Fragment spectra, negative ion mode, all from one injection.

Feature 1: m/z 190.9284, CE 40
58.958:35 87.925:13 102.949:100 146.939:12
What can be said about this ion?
Reads as inorganic or metal-containing ion. (p = 0.80). It comes off at 8.9 min.

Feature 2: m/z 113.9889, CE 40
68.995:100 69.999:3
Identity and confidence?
Likely Trifluoroacetic acid, O=C(O)C(F)(F)F (C2HF3O2, [M-H]-). Class: Carboxylic acids and derivatives. What was isolated is the M+1 isotope of that ion. (p = 0.77). It comes off at 9.1 min.

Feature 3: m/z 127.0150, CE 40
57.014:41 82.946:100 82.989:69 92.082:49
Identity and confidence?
Reads as inorganic or metal-containing ion. This scan alone may not settle the call. (p = 0.78) The spectrum may be mixed. It comes off at 9.0 min.

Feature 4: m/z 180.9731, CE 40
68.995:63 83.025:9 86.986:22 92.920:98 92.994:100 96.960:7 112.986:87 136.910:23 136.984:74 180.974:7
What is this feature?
Reads as inorganic or metal-containing ion. (p = 0.80). It comes off at 9.1 min.

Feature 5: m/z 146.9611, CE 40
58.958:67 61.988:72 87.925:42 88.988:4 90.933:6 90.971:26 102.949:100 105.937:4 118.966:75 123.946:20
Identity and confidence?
Reads as inorganic or metal-containing ion. (p = 0.80) The spectrum may be mixed. It comes off at 8.8 min.

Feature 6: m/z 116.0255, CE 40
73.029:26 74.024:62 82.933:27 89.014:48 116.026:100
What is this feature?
The ion is C6H2N3-. This scan alone may not settle the call. It comes off at 9.1 min.

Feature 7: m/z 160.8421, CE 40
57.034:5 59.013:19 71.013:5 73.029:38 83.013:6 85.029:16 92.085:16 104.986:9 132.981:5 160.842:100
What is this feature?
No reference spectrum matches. No confident formula. The spectrum may be mixed. It comes off at 9.2 min.

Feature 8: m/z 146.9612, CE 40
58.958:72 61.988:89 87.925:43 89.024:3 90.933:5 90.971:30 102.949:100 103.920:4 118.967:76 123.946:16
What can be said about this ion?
Reads as inorganic or metal-containing ion. (p = 0.80) The spectrum may be mixed. It comes off at 9.2 min.

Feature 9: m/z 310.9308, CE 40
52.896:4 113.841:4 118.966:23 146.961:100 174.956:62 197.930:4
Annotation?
Reads as inorganic or metal-containing ion. (p = 0.80). It comes off at 8.8 min.

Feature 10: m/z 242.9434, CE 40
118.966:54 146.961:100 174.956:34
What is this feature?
Reads as inorganic or metal-containing ion. (p = 0.80). It comes off at 9.0 min.

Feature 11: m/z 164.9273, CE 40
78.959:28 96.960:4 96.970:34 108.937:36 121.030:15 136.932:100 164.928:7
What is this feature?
Reads as inorganic or metal-containing ion. (p = 0.80). It comes off at 9.0 min.

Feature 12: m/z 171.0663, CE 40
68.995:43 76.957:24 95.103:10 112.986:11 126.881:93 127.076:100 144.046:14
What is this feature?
The ion is C8H11O4-. This scan alone may not settle the call. Some main peaks are unassigned, so the spectrum may be mixed. The spectrum may be mixed. It comes off at 8.8 min.

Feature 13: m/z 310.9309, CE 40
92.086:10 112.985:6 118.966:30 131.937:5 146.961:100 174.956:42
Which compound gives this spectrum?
Reads as inorganic or metal-containing ion. This scan alone may not settle the call. (p = 0.78). It comes off at 9.0 min.

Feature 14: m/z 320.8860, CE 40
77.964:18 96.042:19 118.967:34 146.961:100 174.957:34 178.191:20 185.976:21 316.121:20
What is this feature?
Reads as inorganic or metal-containing ion. This scan alone may not settle the call. (p = 0.78). It comes off at 8.9 min.

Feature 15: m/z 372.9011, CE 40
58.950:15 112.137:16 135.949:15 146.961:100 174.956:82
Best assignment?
Reads as inorganic or metal-containing ion. (p = 0.65). It comes off at 8.9 min.

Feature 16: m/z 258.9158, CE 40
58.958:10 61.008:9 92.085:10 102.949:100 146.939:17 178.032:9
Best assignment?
Reads as inorganic or metal-containing ion. (p = 0.80). It comes off at 9.1 min.

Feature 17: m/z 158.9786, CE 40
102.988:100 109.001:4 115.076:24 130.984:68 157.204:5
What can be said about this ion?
Likely magnesium adduct ion: MgC3H3O6-. This scan alone may not settle the call. (p = 0.84). It comes off at 9.0 min.

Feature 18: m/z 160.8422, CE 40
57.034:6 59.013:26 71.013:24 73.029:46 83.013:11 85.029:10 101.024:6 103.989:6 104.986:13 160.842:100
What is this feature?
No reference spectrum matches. No confident formula. The spectrum may be mixed. It comes off at 9.0 min.

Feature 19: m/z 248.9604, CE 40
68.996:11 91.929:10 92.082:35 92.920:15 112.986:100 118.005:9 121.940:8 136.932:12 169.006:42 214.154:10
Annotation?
Reads as inorganic or metal-containing ion. This scan alone may not settle the call. (p = 0.78). It comes off at 9.0 min.

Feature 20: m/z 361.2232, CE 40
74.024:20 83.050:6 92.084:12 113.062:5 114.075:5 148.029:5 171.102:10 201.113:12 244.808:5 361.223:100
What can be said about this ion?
The ion is C18H33O7-. This scan alone may not settle the call. It comes off at 8.9 min.

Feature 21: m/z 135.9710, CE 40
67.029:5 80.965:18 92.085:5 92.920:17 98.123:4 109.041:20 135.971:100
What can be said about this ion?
Ion formula probably C2H2NO4S-. It comes off at 9.0 min.

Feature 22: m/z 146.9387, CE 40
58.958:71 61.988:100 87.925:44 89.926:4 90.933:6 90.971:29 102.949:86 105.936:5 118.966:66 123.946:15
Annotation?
Reads as inorganic or metal-containing ion. (p = 0.80). It comes off at 8.9 min.

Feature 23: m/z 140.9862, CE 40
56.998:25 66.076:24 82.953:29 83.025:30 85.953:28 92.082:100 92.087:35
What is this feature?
Ion formula probably C2H5O5S-. Some main peaks are unassigned, so the spectrum may be mixed. It comes off at 8.9 min.

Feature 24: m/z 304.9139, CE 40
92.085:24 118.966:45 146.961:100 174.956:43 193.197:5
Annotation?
Reads as inorganic or metal-containing ion. (p = 0.80). It comes off at 8.9 min.

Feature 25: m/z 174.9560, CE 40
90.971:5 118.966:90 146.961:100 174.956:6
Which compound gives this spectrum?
Likely calcium adduct ion: CaC3H3O6-. (p = 0.89). It comes off at 9.0 min.

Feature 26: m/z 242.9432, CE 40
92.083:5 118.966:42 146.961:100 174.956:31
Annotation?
Reads as inorganic or metal-containing ion. This scan alone may not settle the call. (p = 0.78). It comes off at 8.8 min.

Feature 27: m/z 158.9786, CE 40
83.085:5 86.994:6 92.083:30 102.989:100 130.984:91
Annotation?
Likely magnesium adduct ion: MgC3H3O6-. (p = 0.86). It comes off at 8.8 min.

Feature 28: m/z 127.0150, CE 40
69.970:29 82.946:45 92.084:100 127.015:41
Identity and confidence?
Reads as inorganic or metal-containing ion. (p = 0.80) The spectrum may be mixed. It comes off at 8.8 min.

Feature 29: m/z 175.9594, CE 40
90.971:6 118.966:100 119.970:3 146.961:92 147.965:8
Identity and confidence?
Reads as inorganic or metal-containing ion. (p = 0.80). It comes off at 9.1 min.

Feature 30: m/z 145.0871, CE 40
99.081:100[C6H11O-] 145.087:66[C7H13O3- (precursor)]
Identity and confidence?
Ion formula probably C7H13O3-. (p = 0.81). It comes off at 9.1 min.

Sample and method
Source: Canis lupus familiaris
Acquired on: Thermo Q Exactive Orbitrap
Material: serum
Run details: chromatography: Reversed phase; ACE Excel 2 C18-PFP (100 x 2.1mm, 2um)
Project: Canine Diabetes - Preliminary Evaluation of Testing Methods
